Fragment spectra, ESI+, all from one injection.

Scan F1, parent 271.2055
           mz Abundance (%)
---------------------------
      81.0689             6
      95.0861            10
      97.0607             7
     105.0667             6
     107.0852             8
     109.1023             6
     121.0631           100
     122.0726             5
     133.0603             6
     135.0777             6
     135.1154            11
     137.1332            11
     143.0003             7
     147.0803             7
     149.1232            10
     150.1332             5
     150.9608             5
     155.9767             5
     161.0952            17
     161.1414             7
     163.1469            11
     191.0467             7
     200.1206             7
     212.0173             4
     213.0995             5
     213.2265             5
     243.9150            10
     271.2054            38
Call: Ion formula C19H27O+; adduct and structure open. This scan alone may not settle the call. Much of the strong signal is not assigned to this ion. Eluted at 4.9 min.

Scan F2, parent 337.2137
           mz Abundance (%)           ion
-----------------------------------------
     103.0403             7
     109.0991             8
     115.0733             8
     136.0873             8
     155.0873             5
     163.0695             6
     171.0972             8
     171.1380            91   C10H19O2+
     172.1380             8
     185.0278             7
     187.1439             8
     191.1469            11
     209.1102             7
     215.1294             5
     217.1997             9
     239.1805             7
     243.1877             7
     268.0973             5
     277.0063             8
     277.1754             5
     291.1926             7
     297.2045             8
     323.7976             7
     325.2091             6
     333.1486             8
     335.2241            10
     335.2845             7
     337.2120           100   precursor
Call: Ion C21H30NaO2+, likely [M+Na]+ of C21H30O2; structure open. This ion alone may not settle the call. (p = 0.74). Eluted at 4.9 min.

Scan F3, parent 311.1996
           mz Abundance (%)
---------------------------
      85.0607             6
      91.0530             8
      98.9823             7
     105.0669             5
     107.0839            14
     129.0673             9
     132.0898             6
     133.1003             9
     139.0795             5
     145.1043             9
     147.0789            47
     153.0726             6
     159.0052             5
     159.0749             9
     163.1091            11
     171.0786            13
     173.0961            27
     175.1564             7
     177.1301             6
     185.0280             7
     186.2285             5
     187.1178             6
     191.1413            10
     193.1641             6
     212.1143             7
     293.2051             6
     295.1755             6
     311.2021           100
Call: Fragments with one fitting formula: 133.1003 C10H13+. No confident formula. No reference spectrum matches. Eluted at 5.1 min.

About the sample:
Sample origin: Homo sapiens
MS platform: maXis
Preparation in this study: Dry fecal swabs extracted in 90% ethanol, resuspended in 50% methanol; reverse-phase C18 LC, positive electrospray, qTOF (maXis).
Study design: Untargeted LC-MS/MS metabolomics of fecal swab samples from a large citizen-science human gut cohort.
Clinical group: unhealthy (not otherwise specified)
Extract: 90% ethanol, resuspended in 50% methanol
Material: feces
Data set: AmericanGut3K dataset
MassIVE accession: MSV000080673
